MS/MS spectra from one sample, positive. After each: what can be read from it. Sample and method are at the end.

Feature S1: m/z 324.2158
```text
149.0223 / 100 <C8H5O3+>
205.0836 / 30
208.9322 / 5
263.9828 / 6
279.1584 / 50 <C16H23O4+ (C2H7N lost)>
282.9418 / 8
282.9757 / 13
307.1702 / 8
307.2558 / 8
324.2139 / 51 <C18H30NO4+ precursor>
```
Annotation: Tentative composition C18H30NO4+. This scan alone may not settle the call. Observed at 0.1 min.

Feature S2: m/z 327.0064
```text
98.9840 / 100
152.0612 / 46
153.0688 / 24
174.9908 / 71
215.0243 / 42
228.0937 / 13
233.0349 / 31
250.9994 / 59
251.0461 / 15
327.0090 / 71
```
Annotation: Tentatively Tris(1-chloro-2-propyl)phosphate, CC(CCl)OP(=O)(OC(C)CCl)OC(C)CCl or a related isomer (C9H18Cl3O4P, [M+H]+). Observed at 0.1 min.
Structure candidates for C9H18Cl3O4P [M+H]+, most likely first: Tris(1-chloro-2-propyl)phosphate, CC(CCl)OP(=O)(OC(C)CCl)OC(C)CCl, p=0.10 | Tris(2-chloropropyl) phosphate, CC(Cl)COP(=O)(OCC(C)Cl)OCC(C)Cl, p=0.04 | something else, p=0.86

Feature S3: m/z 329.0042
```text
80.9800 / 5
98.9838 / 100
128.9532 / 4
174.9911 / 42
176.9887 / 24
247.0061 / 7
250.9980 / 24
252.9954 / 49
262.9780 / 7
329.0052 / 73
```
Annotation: Tentative composition C9H19Cl3O4P+. The selected precursor is its M+2 isotope peak. Observed at 0.2 min.

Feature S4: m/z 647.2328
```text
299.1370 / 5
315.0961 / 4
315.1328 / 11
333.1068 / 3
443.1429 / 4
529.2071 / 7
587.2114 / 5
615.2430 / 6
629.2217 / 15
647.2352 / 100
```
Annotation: Mass differences fit H2O to 629.2217, C2H4O2 to 587.2114. No confident formula. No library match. Observed at 0.4 min.

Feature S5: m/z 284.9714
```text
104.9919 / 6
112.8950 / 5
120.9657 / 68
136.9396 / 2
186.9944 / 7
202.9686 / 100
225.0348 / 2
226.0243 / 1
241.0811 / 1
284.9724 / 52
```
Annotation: Reads as inorganic or metal-containing ion. Observed at 0.4 min.

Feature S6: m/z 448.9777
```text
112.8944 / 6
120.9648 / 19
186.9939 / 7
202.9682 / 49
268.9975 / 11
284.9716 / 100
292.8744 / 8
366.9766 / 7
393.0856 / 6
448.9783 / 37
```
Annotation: Reads as inorganic or metal-containing ion. Observed at 0.4 min.

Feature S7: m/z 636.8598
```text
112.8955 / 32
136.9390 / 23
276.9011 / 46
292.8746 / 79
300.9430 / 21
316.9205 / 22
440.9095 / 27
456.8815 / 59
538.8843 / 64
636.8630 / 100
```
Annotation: Reads as inorganic or metal-containing ion. Observed at 0.4 min.

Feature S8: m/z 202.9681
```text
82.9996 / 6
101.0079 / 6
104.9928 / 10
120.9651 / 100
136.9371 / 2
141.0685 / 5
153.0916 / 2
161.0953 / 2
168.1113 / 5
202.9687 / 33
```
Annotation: Likely salt cluster ion: C4H6O4Na2K+. Observed at 0.5 min.

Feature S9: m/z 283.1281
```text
114.9606 / 10
119.0478 / 29 <C8H7O+>
181.0850 / 100 <C10H13O3+>
195.1053 / 7
213.1298 / 8
223.0966 / 27 <C12H15O4+ (CH4N2O lost)>
240.0922 / 6
265.1395 / 6
265.1832 / 5
283.1273 / 64 <C13H19N2O5+ precursor>
```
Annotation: Tentative composition C13H19N2O5+. This spectrum alone may not be enough to confirm it. Observed at 0.5 min.

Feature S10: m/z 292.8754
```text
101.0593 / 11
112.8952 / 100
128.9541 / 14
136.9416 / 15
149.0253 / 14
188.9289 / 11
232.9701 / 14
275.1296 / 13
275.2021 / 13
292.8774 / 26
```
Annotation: Likely salt cluster ion: C2H6O6ClPNaK2+. This scan alone may not settle the call. Observed at 0.5 min.

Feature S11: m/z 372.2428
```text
148.0496 / 3
148.0866 / 1 <C8H10N3+>
176.0799 / 5
328.1914 / 1
340.1791 / 1
355.1086 / 1
356.2111 / 14 <C24H26N3+ (CH4 lost)>
357.2203 / 1
372.2420 / 100 <C25H30N3+ precursor>
```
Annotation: Likely Gentian violet cation, CN(C)c1ccc(C(=C2C=CC(=[N+](C)C)C=C2)c2ccc(N(C)C)cc2)cc1 (C25H30N3, [M]+). Observed at 0.6 min.
Structure candidates, most likely first: Gentian violet cation, CN(C)c1ccc(C(=C2C=CC(=[N+](C)C)C=C2)c2ccc(N(C)C)cc2)cc1 as [M]+, p=0.73 | methylrosaniline, CN(C)c1ccc(C(O)(c2ccc(N(C)C)cc2)c2ccc(N(C)C)cc2)cc1 as [M+H-H2O]+, p=0.06 | something else, p=0.21

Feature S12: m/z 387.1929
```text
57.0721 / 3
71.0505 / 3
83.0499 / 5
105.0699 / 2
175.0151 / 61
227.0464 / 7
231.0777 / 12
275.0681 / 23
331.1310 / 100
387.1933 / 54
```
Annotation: Tentative composition C21H27N2O5+. This scan alone may not settle the call. Observed at 0.7 min.

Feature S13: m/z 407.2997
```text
175.0154 / 17
177.0194 / 7
293.1815 / 5
316.2027 / 6
333.1379 / 12
334.1381 / 30
376.2584 / 19 <C21H34N3O3+ (CH5N lost)>
389.2727 / 6
390.2019 / 49
390.2748 / 100 <C22H36N3O3+ (NH3 lost)>
```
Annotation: Tentative composition C22H39N4O3+. This scan alone may not settle the call. Observed at 0.7 min.

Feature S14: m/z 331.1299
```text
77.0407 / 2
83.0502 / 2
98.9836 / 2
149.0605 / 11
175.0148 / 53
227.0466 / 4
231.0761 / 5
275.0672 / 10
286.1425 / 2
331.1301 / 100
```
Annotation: Mass differences fit C4H8 to 275.0672. Tentative formulas, best first: C15H24O6P+ (score 0.34, explains 75%). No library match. Observed at 0.7 min.

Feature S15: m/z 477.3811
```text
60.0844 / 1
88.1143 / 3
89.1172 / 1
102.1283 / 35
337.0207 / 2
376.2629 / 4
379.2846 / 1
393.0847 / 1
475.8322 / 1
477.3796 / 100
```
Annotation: Small ions: 102.1283 C6H16N+. Tentative formulas, best first: C32H49N2O+ (score 0.13, explains 50%). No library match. Observed at 0.7 min.

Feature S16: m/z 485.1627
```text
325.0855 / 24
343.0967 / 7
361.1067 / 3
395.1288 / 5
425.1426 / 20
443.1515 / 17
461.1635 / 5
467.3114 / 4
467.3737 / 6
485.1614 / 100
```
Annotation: Mass differences fit C2H2O to 443.1515, C2H4O2 to 425.1426. No confident formula. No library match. Observed at 0.7 min.

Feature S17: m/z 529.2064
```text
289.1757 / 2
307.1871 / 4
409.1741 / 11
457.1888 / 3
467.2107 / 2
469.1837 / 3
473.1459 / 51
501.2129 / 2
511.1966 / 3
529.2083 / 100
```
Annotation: Tentative formulas, best first: C27H30N4NaO6+ (score 0.09, explains 86%). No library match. Observed at 0.9 min.

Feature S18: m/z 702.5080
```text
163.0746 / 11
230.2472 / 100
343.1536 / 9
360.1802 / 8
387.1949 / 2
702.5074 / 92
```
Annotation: Tentative formulas, best first: C38H73NO8P+ (score 0.65, explains 100%). If right, neutral C38H72NO8P, [M+H]+. Assuming C38H73NO8P+: assigned ions: 230.2472 C14H32NO+, 163.0746 C10H11O2+. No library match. Observed at 1.0 min.

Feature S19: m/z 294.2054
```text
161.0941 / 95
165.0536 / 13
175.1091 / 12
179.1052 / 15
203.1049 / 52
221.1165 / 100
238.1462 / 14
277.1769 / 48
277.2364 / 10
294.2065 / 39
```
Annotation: Tentative composition C17H28NO3+. Another ion of the same compound would help confirm this. Observed at 1.0 min.

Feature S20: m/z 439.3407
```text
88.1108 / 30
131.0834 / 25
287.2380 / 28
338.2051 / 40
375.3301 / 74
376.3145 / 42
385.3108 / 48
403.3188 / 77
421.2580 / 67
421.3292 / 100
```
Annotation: Mass differences fit H2O to 421.3292, 2 H2O to 403.3188. Small ions: 88.1108 C5H14N+. No confident formula. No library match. Observed at 1.0 min.

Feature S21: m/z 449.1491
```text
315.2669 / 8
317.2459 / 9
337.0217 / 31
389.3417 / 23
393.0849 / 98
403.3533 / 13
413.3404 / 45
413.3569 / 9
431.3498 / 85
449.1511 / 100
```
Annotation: Mass differences fit C4H8 to 393.0849. No confident formula. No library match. Observed at 1.0 min.

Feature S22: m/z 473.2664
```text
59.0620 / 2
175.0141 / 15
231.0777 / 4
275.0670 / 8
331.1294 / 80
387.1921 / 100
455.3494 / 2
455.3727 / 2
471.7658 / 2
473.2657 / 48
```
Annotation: Tentative formulas, best first: C24H42O7P+ (score 0.33, explains 80%); C26H37N2O6+ (score 0.13, explains 80%). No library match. Observed at 1.0 min.

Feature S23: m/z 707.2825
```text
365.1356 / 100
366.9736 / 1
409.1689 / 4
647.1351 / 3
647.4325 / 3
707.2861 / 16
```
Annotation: Tentatively Di(propylene glycol) dibenzoate, CC(COCC(C)OC(=O)c1ccccc1)OC(=O)c1ccccc1 or a related isomer (C20H22O5, [2M+Na]+). Another ion of the same compound would help confirm this. Observed at 1.0 min.

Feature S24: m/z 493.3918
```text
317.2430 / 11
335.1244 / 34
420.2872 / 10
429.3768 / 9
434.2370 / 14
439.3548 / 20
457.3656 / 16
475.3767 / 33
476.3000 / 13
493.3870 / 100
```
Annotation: Mass differences fit CH2O2 + H2O to 429.3768. No confident formula. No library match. Observed at 1.0 min.

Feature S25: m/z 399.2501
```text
57.0714 / 3
85.0288 / 3 <C4H5O2+>
101.0974 / 3
199.0712 / 22 <C6H16O5P+>
256.9653 / 3
299.1612 / 38 <C12H28O6P+>
317.1130 / 3
338.9650 / 9
339.2572 / 2
399.2484 / 100 <C18H40O7P+ precursor>
```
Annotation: Tentatively Tri(butoxyethyl)phosphate, CCCCOCCOP(=O)(OCCOCCCC)OCCOCCCC or a related isomer (C18H39O7P, [M+H]+). Likely class: Organic phosphoric acids and derivatives. Observed at 1.2 min.
Structure candidates for C18H39O7P [M+H]+, most likely first: Tri(butoxyethyl)phosphate, CCCCOCCOP(=O)(OCCOCCCC)OCCOCCCC, p=0.13 | something else, p=0.87

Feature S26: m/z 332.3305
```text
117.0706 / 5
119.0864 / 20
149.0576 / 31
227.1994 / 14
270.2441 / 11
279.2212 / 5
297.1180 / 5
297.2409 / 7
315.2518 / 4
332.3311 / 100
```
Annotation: Tentative composition C23H42N+. This scan alone may not settle the call. Observed at 1.2 min.

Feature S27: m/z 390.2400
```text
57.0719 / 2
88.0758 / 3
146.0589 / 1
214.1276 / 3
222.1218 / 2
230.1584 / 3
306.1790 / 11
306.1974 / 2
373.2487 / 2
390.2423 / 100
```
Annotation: Small ions: 88.0758 C4H10NO+. No confident formula. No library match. Observed at 1.2 min.

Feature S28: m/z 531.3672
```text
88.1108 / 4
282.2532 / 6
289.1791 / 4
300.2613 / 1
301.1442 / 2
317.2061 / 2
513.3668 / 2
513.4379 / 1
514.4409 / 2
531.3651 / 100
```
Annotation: Tentative composition C30H52NaO6+. Observed at 1.2 min.

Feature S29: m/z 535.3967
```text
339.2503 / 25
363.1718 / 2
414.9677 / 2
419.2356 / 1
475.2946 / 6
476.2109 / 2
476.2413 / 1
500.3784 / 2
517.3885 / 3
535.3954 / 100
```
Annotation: Tentative formulas, best first: C32H55O6+ (score 0.62, explains 42%). If right, neutral C32H54O6, [M+H]+. Assuming C32H55O6+: fragments: 517.3885 C32H53O5+, 339.2503 C20H35O4+. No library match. Observed at 1.2 min.

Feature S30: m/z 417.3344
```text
59.0607 / 6
69.0727 / 5
107.0841 / 4
147.1162 / 7 <C11H15+>
161.1271 / 6
171.1197 / 6
177.1355 / 8
381.3148 / 8 <C27H41O+ (2 H2O lost)>
399.3280 / 35 <C27H43O2+ (H2O lost)>
417.3334 / 100 <C27H45O3+ precursor>
```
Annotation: Tentative composition C27H45O3+. Observed at 1.2 min.
Structure candidates for C27H44O3 [M+H]+, most likely first: 7-keto-25-hydroxycholesterol, CC(CCCC(C)(C)O)C1CCC2C3C(=O)C=C4CC(O)CCC4(C)C3CCC12C, p=0.13 | something else, p=0.87

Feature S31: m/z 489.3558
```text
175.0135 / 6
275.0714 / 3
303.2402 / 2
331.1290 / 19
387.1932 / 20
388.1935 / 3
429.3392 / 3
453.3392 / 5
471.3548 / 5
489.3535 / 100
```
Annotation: Tentative composition C28H50NaO5+. Another ion of the same compound would help confirm this. Observed at 1.2 min.

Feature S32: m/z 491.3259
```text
104.1079 / 2 <C5H14NO+>
125.0022 / 2
166.0614 / 2 <C5H13NO3P+>
184.0730 / 12 <C5H15NO4P+>
377.2698 / 2
431.3465 / 3
437.3449 / 2
447.3240 / 2
473.3614 / 7
491.3228 / 100 <C24H48N2O6P+ precursor>
```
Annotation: A weak lead: SM 19:2;O2, C24H47N2O6P, [M+H]+. Observed at 1.2 min.

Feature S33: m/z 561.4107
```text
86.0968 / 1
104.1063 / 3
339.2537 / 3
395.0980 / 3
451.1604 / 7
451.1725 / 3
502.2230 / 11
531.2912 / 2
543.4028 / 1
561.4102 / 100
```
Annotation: Small ions: 104.1063 C5H14NO+, 86.0968 C5H12N+. Commonly read as 104.1063 (choline), though other structures fit. No confident formula. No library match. Observed at 1.3 min.

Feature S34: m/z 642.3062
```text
104.1064 / 5 <C5H14NO+>
343.1934 / 9 <C24H25NO+•>
467.1781 / 2
479.1895 / 6 <C27H29NO7+•>
523.2108 / 4 <C33H31O6+>
523.2407 / 2
526.2595 / 10 <C33H36NO5+>
539.1929 / 3 <C32H29NO7+•>
582.2870 / 30 <C36H40NO6+ (C2H4O2 lost)>
642.3060 / 100 <C38H44NO8+ precursor>
```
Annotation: Tentatively Benzyl butyl phthalate, CCCCOC(=O)c1ccccc1C(=O)OCc1ccccc1 or a related isomer (C19H20O4, [2M+NH4]+). Another ion of the same compound would help confirm this. Observed at 1.3 min.

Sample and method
Method: QTOF positive mode
Run type: pooled QC
Dataset: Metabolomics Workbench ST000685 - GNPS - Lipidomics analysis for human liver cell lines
